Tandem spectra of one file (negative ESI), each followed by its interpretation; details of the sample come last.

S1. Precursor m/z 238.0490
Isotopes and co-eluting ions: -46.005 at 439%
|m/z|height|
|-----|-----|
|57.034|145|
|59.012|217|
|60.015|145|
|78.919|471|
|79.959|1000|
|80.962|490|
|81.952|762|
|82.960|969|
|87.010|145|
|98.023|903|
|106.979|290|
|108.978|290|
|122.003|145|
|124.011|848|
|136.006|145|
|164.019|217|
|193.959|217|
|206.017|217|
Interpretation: Small ions: 87.010 C3H3O3-, 57.034 C3H5O-. Formula: undetermined. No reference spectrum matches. Observed at 1.7 min.

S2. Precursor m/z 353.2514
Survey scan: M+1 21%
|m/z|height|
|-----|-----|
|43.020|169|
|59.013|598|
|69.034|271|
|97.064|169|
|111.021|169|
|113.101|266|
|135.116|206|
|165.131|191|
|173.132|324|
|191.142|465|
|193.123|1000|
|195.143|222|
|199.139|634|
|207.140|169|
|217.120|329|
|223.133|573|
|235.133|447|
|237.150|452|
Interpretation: Small ions: 59.013 C2H3O2-, 43.020 C2H3O-. Formula: undetermined. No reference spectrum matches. Observed at 1.7 min.

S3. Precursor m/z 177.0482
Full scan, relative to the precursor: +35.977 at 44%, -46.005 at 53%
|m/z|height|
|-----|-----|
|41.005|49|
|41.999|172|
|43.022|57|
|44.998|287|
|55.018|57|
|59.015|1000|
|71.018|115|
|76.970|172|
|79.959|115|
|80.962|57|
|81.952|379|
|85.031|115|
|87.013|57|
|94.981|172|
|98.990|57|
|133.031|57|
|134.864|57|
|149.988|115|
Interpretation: Formula: undetermined. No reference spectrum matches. Observed at 1.7 min.

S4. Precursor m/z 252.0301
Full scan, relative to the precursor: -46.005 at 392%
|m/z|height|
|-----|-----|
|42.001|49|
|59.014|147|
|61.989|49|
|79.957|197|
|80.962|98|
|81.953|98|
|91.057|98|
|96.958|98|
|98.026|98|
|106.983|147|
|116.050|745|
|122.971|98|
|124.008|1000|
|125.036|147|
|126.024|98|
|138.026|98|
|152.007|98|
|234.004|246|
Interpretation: Small ions: 98.026 C4H4NO2-, 59.014 C2H3O2-. Formula: undetermined. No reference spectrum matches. Observed at 1.7 min.

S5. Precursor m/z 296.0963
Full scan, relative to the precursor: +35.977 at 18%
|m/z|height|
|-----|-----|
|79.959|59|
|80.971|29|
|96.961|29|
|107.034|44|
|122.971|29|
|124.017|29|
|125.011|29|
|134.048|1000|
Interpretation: Tentative composition C11H14N5O5-. Observed at 1.7 min.
Fragment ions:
  134.048: C5H4N5-

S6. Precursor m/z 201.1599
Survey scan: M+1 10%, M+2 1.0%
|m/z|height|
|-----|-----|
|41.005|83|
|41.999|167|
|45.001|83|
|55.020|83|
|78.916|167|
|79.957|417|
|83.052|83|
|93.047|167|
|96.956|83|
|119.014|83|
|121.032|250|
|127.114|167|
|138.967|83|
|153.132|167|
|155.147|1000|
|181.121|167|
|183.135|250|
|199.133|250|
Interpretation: Formula: undetermined. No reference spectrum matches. Observed at 1.7 min.

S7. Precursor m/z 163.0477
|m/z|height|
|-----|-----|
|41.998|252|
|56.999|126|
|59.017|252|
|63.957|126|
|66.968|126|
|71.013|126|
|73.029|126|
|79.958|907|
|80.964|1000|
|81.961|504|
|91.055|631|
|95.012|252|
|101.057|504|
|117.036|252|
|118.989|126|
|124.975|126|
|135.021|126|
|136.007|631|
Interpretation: Small ions: 73.029 C3H5O2-, 71.013 C3H3O2-, 56.999 C2HO2-. Formula: undetermined. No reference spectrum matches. Observed at 1.7 min.

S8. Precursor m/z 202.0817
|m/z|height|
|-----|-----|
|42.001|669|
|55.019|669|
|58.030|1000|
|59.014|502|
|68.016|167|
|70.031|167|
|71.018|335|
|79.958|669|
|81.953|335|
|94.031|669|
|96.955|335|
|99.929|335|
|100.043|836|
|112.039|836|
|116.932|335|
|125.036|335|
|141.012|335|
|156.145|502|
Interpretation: Small ions: 59.014 C2H3O2-, 58.030 C2H4NO-. Formula: undetermined. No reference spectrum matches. Observed at 1.7 min.

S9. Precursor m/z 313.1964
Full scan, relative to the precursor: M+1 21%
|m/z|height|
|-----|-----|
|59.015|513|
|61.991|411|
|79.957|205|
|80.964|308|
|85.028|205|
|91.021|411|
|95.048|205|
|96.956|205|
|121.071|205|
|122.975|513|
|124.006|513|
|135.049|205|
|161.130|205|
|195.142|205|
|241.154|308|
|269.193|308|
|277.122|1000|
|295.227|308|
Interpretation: Small ions: 59.015 C2H3O2-. Formula: undetermined. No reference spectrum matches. Observed at 1.7 min.

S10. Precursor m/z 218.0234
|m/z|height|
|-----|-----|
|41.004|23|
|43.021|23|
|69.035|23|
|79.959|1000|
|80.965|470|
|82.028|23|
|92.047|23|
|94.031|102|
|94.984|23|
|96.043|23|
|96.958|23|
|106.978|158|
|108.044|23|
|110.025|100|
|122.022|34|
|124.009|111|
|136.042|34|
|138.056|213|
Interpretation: Likely formula C6H9N3O4S ([M-H]-, ion C6H8N3O4S-). Observed at 1.7 min.
Fragment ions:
  124.009: C2H6NO3S- (C4H2N2O lost)
  110.025: C5H4NO2-
  94.031: C5H4NO-

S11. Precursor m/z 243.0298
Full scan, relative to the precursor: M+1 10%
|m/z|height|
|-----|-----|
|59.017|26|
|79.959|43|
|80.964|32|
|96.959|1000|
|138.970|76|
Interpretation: Reads as inorganic or metal-containing ion. Observed at 1.7 min.

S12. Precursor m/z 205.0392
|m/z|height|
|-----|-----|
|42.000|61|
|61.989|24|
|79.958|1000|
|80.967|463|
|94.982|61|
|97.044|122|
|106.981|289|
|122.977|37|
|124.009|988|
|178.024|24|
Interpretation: Likely formula C5H10N4O3S ([M-H]-, ion C5H9N4O3S-). Observed at 1.7 min.
Fragment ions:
  124.009: C2H6NO3S- (C3H3N3 lost)
  106.981: C2H3O3S- (C3H6N4 lost)
  94.982: CH3O3S-
  42.000: CNO-

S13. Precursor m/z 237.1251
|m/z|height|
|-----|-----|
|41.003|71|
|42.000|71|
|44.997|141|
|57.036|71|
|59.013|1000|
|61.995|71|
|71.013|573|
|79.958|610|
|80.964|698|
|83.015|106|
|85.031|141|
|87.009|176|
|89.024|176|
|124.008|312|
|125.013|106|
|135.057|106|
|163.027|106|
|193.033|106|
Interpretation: Small ions: 89.024 C3H5O3-, 87.009 C3H3O3-, 85.031 C4H5O2-, 83.015 C4H3O2-, 71.013 C3H3O2-, 59.013 C2H3O2-, 57.036 C3H5O-, 41.003 C2HO-. Formula: undetermined. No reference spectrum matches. Observed at 1.7 min.

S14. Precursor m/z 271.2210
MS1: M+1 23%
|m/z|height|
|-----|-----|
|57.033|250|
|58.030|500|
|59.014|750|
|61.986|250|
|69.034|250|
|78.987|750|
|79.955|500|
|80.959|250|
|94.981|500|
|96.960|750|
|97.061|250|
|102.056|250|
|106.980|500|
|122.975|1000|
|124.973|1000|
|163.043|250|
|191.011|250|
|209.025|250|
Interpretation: Small ions: 59.014 C2H3O2-, 58.030 C2H4NO-. Formula: undetermined. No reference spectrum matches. Observed at 1.7 min.

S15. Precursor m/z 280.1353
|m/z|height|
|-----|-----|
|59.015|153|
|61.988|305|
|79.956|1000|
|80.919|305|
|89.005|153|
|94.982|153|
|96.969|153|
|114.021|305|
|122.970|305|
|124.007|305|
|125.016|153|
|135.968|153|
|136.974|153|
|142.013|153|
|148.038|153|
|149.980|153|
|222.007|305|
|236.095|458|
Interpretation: Small ions: 59.015 C2H3O2-. Formula: undetermined. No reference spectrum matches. Observed at 1.7 min.

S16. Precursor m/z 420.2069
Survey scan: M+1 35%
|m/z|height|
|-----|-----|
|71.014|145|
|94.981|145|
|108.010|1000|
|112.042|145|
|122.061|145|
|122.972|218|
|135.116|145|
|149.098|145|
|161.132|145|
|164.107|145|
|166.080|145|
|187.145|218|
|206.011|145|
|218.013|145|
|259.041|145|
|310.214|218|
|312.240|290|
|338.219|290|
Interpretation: Small ions: 112.042 C5H6NO2-, 71.014 C3H3O2-. Formula: undetermined. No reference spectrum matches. Observed at 1.7 min.

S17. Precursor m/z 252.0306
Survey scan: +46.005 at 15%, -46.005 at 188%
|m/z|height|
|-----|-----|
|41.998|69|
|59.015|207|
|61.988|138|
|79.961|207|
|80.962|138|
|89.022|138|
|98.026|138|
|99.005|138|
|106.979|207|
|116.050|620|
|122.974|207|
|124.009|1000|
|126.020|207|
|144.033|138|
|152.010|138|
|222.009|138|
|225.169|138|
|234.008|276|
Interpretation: Small ions: 98.026 C4H4NO2-, 59.015 C2H3O2-. Formula: undetermined. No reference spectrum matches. Observed at 1.8 min.

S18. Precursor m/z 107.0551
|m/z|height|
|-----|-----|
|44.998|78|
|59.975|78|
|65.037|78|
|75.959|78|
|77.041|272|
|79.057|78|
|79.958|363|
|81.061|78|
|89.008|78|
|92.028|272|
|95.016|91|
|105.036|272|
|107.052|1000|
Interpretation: Formula: undetermined. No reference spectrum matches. Observed at 1.8 min.

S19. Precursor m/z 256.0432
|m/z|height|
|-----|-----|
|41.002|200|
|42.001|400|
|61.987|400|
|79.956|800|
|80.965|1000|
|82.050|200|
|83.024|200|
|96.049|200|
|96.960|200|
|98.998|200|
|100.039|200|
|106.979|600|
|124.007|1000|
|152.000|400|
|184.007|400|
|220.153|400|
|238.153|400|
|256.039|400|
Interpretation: Small ions: 41.002 C2HO-. Formula: undetermined. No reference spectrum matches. The spectrum may be mixed. Observed at 1.8 min.

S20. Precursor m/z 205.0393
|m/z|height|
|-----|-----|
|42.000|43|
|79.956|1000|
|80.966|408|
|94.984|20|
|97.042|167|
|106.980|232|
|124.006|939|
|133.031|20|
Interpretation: Likely formula C5H10N4O3S ([M-H]-, ion C5H9N4O3S-). Observed at 1.8 min.
Fragment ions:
  106.980: C2H3O3S- (C3H6N4 lost)
  97.042: C4H5N2O-
  80.966: HO3S-
  42.000: CNO-

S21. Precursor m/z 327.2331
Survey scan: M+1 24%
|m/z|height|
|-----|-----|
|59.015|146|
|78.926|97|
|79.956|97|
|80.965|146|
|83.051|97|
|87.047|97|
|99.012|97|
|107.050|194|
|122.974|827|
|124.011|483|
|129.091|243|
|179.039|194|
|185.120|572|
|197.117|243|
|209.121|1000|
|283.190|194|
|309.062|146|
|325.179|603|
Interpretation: Small ions: 87.047 C4H7O2-, 59.015 C2H3O2-. Formula: undetermined. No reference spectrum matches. Observed at 1.8 min.

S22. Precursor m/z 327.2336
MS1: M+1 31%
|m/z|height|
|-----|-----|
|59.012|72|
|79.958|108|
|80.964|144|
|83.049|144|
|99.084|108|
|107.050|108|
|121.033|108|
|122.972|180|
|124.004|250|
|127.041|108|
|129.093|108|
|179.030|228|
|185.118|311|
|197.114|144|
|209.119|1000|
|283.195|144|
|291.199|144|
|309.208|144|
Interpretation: Small ions: 99.084 C6H11O-. Formula: undetermined. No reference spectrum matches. Observed at 1.8 min.

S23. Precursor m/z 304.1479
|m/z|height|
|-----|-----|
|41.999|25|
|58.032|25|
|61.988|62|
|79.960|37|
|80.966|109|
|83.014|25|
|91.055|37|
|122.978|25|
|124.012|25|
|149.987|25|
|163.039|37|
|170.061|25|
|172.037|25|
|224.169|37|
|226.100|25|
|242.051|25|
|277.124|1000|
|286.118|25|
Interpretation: Formula candidates: C17H23NO2P- (score 0.19, explains 47%). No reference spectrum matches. Observed at 1.8 min.

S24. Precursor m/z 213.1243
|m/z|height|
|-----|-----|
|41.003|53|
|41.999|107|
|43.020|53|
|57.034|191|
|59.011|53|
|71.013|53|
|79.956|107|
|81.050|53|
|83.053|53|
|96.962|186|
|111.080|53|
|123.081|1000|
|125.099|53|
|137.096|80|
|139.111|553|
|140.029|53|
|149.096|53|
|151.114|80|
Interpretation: Tentative composition C10H17N2O3-. The call may need more than this one scan. Observed at 1.8 min.
Fragment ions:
  125.099: C8H13O- (C2H4N2O2 lost)
  123.081: C8H11O- (C2H6N2O2 lost)
  71.013: C3H3O2-
  57.034: C3H5O-
  43.020: C2H3O-
  41.999: CNO-
  41.003: C2HO-
Possible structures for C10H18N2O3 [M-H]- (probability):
  Valylproline, CC(C)C(N)C(=O)N1CCCC1C(=O)O: 17%
  none of these: 83%

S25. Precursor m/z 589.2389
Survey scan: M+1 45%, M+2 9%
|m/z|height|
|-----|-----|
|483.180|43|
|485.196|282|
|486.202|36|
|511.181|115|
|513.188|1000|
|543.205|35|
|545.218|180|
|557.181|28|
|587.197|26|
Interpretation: Formula candidates: C29H37N2O11- (score 0.11, explains 91%). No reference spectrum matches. Observed at 1.8 min.

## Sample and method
Sample origin: Haliotis discus hannai
MS platform: ABI Sciex 5600 TripleTOF
Study design: Juvenile Pacific abalone were acclimated at 10 °C or 30 °C for 62 days, then exposed to acute 31 °C heat stress. Hepatopancreas metabolomes were compared before and after heat exposure to study metabolic adaptation to heat.
This injection: method: negative ion mode, HILIC; treatment: 31 °C acute heat for 3 hours; acclimation: 30 °C for 62 days; material: hepatopancreas; heat exposure: group H exposure to 31°C for 3hours
Title: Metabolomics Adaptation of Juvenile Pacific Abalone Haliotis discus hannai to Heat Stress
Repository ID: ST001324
